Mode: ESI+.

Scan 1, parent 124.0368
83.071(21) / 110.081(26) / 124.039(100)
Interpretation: Ion formula probably C4H7NNaO2+. A better scan would help confirm this. RT = 480 s

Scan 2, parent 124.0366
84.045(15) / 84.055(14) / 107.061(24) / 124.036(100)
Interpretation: Ion formula probably C4H7NNaO2+. A better scan would help confirm this. RT = 484 s

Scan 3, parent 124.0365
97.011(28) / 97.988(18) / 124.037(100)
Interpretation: Ion formula probably C4H7NNaO2+. A better scan would help confirm this. RT = 477 s

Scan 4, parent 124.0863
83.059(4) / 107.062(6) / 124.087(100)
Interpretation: Ion formula C6H10N3+; adduct and structure open. A better scan would help confirm this. RT = 488 s

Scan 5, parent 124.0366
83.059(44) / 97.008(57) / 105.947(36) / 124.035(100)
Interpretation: Ion formula probably C4H7NNaO2+. A better scan would help confirm this. RT = 475 s

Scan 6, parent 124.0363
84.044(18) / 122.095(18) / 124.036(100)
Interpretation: Ion formula probably C4H7NNaO2+. A better scan would help confirm this. Confidence 0.70. RT = 474 s.
Fragment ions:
- m/z 124.036 C4H7NNaO2+ precursor
- m/z 84.044 C4H6NO+

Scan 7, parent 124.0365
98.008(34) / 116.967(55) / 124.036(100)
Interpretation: Ion formula probably C4H7NNaO2+. A better scan would help confirm this. RT = 475 s

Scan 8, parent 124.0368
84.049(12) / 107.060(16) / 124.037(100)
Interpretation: Ion formula probably C4H7NNaO2+. A better scan would help confirm this. RT = 480 s
